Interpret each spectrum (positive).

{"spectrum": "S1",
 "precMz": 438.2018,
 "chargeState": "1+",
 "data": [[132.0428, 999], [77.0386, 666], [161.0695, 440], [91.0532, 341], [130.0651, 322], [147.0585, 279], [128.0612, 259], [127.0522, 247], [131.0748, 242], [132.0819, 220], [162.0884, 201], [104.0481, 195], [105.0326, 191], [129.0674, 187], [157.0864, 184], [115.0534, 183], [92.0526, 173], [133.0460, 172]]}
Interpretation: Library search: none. No confident formula. Low-mass fragments fit 130.0651 C9H8N+, 77.0386 C6H5+. Possible markers: 130.0651 (indole methylene). tR 99 s.

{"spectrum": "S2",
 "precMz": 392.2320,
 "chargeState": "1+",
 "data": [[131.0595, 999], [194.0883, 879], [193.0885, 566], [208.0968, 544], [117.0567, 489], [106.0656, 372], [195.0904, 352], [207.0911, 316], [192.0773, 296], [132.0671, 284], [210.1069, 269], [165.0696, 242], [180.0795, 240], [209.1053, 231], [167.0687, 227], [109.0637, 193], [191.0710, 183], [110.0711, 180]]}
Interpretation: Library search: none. No confident formula. Low-mass fragments fit 106.0656 C7H8N+. tR 96 s.

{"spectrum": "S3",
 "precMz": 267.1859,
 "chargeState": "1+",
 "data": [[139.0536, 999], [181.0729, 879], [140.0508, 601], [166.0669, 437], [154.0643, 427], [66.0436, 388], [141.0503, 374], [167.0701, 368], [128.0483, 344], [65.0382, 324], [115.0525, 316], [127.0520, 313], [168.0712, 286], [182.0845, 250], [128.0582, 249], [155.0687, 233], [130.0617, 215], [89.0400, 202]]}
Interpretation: Probably not a sample metabolite as such: calcium adduct ion, CaC14H29NO+. tR 103 s.

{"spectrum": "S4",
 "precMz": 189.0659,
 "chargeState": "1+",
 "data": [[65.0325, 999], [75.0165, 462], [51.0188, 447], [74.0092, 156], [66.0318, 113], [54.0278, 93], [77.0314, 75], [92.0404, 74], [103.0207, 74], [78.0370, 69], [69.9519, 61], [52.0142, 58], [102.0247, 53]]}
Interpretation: Ion formula C10H9N2O2+; adduct and structure open. This scan alone may not settle the call. Some main peaks are unassigned, so the spectrum may be mixed. tR 83 s.

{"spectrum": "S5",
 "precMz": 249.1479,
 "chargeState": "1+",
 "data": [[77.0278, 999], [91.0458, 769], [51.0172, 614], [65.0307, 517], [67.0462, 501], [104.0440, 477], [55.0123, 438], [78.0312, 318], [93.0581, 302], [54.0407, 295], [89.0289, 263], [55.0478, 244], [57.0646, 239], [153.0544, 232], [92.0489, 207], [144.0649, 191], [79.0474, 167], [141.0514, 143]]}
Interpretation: Ion formula C15H21O3+; adduct and structure open. This scan alone may not settle the call. Some main peaks are unassigned, so the spectrum may be mixed. tR 98 s.

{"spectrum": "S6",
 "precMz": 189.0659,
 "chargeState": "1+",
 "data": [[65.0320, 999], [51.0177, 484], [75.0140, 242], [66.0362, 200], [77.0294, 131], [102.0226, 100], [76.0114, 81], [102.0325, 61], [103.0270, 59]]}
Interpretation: Ion formula C10H9N2O2+; adduct and structure open. This scan alone may not settle the call. Some main peaks are unassigned, so the spectrum may be mixed. tR 82 s.

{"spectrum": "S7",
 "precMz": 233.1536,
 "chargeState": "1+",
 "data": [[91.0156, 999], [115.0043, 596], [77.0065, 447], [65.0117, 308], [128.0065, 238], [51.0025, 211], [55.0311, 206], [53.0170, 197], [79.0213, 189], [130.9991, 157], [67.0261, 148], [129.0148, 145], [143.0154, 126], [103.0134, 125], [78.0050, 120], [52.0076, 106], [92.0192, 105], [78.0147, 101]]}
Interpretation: Ion formula C15H21O2+; adduct and structure open. This scan alone may not settle the call. Some main peaks are unassigned, so the spectrum may be mixed. tR 105 s.

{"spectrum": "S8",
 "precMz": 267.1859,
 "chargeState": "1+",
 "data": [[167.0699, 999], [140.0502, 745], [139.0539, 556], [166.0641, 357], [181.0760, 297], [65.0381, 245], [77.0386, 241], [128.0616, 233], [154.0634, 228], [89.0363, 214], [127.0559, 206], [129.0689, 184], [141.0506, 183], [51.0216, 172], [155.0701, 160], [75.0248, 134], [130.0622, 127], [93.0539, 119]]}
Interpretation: C18H23N2+; most likely C18H22N2 as [M+H]+. No structure assigned. This scan alone may not settle the call. tR 104 s.
Peak formulas, by exact mass: m/z 181.0760 C12H9N2+ | m/z 166.0641 C12H8N+ | m/z 154.0634 C11H8N+ | m/z 140.0502 C10H6N+ | m/z 139.0539 C11H7+ | m/z 129.0689 C10H9+ | m/z 77.0386 C6H5+ | m/z 65.0381 C5H5+ | m/z 51.0216 C4H3+

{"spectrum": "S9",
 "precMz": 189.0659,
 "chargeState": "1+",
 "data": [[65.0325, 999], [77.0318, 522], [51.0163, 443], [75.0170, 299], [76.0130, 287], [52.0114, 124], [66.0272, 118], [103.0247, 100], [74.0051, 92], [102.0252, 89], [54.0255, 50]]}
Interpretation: Ion formula C10H9N2O2+; adduct and structure open. This scan alone may not settle the call. Some main peaks are unassigned, so the spectrum may be mixed. tR 84 s.

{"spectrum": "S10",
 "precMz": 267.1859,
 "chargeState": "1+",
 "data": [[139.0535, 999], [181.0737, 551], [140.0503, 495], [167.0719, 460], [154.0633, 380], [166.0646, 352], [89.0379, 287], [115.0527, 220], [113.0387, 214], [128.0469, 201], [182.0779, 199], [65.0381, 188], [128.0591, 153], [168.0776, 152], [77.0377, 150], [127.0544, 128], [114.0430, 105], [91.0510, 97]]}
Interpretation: Probably not a sample metabolite as such: calcium adduct ion, CaC14H29NO+. tR 101 s.

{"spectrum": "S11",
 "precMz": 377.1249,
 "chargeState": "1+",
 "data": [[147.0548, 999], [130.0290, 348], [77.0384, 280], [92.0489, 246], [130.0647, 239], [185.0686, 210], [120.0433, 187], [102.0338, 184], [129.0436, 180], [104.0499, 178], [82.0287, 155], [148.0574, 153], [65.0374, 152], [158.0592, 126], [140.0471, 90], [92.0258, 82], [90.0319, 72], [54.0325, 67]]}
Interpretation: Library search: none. Formula candidates: C17H21N4O4S+ (score 0.11, explains 100%). Low-mass fragments fit 104.0499 C7H6N+, 102.0338 C7H4N+, 82.0287 C4H4NO+, 54.0325 C3H4N+. tR 87 s.

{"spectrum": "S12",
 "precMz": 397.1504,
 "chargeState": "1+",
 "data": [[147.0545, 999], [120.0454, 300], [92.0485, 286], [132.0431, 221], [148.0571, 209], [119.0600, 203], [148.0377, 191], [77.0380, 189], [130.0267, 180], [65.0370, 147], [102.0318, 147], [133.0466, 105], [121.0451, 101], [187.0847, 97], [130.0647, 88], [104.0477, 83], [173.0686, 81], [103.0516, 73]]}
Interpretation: Tentative composition C20H21N4O5+. tR 85 s.
Ranked candidates for C20H20N4O5 [M+H]+: CC(O)(C(=O)Nc1ccccc1C(N)=O)C(C)(O)c1nc2ccccc2c(=O)[nH]1 22% | other 78%
Peak formulas, by exact mass: m/z 187.0847 C11H11N2O+ | m/z 147.0545 C8H7N2O+ | m/z 132.0431 C8H6NO+ | m/z 130.0647 C9H8N+ | m/z 120.0454 C7H6NO+ | m/z 119.0600 C7H7N2+ | m/z 104.0477 C7H6N+ | m/z 92.0485 C6H6N+ | m/z 77.0380 C6H5+ | m/z 65.0370 C5H5+

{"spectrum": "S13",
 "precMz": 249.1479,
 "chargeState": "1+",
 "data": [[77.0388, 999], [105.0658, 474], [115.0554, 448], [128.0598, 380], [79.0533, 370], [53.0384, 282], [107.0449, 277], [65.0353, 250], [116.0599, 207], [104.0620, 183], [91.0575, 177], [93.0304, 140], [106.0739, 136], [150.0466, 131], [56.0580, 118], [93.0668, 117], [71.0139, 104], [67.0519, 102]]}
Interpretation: C15H21O3+; most likely C15H20O3 as [M+H]+. No structure assigned. tR 98 s.
Peak formulas, by exact mass: m/z 115.0554 C9H7+ | m/z 79.0533 C6H7+ | m/z 77.0388 C6H5+ | m/z 71.0139 C3H3O2+ | m/z 53.0384 C4H5+

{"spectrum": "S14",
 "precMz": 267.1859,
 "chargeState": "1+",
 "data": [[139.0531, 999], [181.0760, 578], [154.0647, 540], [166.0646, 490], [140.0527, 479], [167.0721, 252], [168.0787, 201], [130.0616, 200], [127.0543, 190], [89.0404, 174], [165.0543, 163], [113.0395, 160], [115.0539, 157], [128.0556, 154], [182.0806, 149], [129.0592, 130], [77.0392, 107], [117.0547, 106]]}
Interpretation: Probably not a sample metabolite as such: calcium adduct ion, CaC14H29NO+. tR 101 s.

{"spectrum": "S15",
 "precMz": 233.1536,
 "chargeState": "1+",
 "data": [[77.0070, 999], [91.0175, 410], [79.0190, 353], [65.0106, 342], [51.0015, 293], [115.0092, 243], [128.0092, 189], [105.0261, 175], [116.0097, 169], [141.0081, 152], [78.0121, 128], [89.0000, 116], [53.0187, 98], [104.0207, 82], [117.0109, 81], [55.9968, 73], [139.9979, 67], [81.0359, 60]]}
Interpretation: Ion formula C15H21O2+; adduct and structure open. This scan alone may not settle the call. Some main peaks are unassigned, so the spectrum may be mixed. tR 104 s.

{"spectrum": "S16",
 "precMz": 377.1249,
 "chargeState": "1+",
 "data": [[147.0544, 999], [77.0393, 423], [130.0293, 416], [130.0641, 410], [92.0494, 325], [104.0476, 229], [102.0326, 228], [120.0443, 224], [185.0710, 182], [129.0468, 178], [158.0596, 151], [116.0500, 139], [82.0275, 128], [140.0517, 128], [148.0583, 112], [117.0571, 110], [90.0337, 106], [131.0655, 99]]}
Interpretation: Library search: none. Formula candidates: C18H22N2O5P+ (score 0.44, explains 93%). Low-mass fragments fit 92.0494 C6H6N+, 90.0337 C6H4N+. tR 86 s.

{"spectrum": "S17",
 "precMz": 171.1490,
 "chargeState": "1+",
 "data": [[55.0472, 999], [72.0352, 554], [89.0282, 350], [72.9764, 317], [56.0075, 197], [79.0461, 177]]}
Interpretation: Ion formula C9H19N2O+; adduct and structure open. This scan alone may not settle the call. Some main peaks are unassigned, so the spectrum may be mixed. tR 92 s.

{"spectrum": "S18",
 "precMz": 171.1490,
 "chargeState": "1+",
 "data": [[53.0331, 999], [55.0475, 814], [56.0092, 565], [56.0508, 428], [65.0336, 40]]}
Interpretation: Ion formula C9H19N2O+; adduct and structure open. This scan alone may not settle the call. Some main peaks are unassigned, so the spectrum may be mixed. tR 91 s.

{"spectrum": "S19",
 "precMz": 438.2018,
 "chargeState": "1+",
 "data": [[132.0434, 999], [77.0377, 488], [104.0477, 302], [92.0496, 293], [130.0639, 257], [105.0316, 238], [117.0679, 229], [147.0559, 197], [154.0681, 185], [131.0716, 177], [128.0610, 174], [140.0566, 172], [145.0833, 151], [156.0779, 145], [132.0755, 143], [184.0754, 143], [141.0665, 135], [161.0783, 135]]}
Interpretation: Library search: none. No confident formula. Low-mass fragments fit 92.0496 C6H6N+. tR 96 s.

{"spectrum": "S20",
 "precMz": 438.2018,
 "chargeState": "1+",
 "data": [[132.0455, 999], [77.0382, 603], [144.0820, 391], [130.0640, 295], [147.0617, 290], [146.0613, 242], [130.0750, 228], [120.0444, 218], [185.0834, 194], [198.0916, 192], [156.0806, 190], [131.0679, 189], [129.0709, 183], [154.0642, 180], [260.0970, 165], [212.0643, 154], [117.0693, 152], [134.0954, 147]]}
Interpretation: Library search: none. No confident formula. Low-mass fragments fit 156.0806 C11H10N+. tR 96 s.

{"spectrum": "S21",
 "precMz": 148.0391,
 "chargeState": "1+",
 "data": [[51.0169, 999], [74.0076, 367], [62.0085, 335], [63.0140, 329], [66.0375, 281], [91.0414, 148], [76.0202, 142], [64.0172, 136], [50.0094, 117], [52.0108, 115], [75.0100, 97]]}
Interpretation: Tentative composition C8H6NO2+. Some main peaks are unassigned, so the spectrum may be mixed. tR 83 s.

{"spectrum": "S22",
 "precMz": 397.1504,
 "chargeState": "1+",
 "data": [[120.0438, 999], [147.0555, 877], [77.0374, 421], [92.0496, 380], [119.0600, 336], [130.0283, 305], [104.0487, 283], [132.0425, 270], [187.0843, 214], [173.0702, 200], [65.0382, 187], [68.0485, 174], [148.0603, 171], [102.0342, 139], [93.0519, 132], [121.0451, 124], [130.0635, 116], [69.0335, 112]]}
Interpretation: Tentative composition C20H21N4O5+. tR 85 s.
Ranked candidates for C20H20N4O5 [M+H]+: CC(O)(C(=O)Nc1ccccc1C(N)=O)C(C)(O)c1nc2ccccc2c(=O)[nH]1 22% | other 78%
Peak formulas, by exact mass: m/z 187.0843 C11H11N2O+ | m/z 173.0702 C10H9N2O+ | m/z 147.0555 C8H7N2O+ | m/z 130.0635 C9H8N+ | m/z 120.0438 C7H6NO+ | m/z 119.0600 C7H7N2+ | m/z 104.0487 C7H6N+ | m/z 102.0342 C7H4N+ | m/z 92.0496 C6H6N+ | m/z 77.0374 C6H5+ | m/z 69.0335 C4H5O+ | m/z 68.0485 C4H6N+ | m/z 65.0382 C5H5+

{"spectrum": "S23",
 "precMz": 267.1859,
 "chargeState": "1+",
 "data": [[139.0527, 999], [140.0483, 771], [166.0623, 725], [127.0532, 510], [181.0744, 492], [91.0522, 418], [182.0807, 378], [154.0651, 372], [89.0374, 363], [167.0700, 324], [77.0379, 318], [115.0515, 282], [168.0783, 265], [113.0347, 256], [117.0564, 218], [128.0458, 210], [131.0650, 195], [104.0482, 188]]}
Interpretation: Probably not a sample metabolite as such: calcium adduct ion, CaC14H29NO+. tR 102 s.

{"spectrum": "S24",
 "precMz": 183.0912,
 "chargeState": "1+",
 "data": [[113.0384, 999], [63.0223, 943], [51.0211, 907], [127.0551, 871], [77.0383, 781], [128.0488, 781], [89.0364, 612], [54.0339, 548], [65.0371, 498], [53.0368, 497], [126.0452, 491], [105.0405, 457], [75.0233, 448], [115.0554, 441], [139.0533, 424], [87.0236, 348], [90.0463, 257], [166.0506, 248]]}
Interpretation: C12H11N2+; most likely C12H10N2 as [M+H]+. No structure assigned. This scan alone may not settle the call. tR 103 s.
Ranked candidates for C12H10N2 [M+H]+: 5,10-dihydrophenazine, c1ccc2c(c1)Nc1ccccc1N2 7% | 9H-carbazol-3-amine, Nc1ccc2[nH]c3ccccc3c2c1 5% | other 88%
Peak formulas, by exact mass: m/z 139.0533 C11H7+ | m/z 128.0488 C9H6N+ | m/z 127.0551 C10H7+ | m/z 115.0554 C9H7+ | m/z 113.0384 C9H5+ | m/z 77.0383 C6H5+ | m/z 65.0371 C5H5+ | m/z 63.0223 C5H3+ | m/z 54.0339 C3H4N+ | m/z 53.0368 C4H5+

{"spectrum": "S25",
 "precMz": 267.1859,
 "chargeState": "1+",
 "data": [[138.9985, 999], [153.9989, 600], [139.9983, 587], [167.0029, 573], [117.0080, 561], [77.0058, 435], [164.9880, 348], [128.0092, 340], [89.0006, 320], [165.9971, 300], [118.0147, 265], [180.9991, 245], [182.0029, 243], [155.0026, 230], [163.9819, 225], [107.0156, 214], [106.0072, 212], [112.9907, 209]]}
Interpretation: Tentative composition C18H23N2+. This scan alone may not settle the call. Some main peaks are unassigned, so the spectrum may be mixed. tR 104 s.

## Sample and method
Source: Antarctic bacteria
Mass spectrometer: Agilent QTOF
Study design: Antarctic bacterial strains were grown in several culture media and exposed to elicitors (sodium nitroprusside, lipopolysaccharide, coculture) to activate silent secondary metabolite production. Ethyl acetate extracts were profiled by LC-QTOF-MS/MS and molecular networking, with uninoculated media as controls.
Medium: ISP4
Study: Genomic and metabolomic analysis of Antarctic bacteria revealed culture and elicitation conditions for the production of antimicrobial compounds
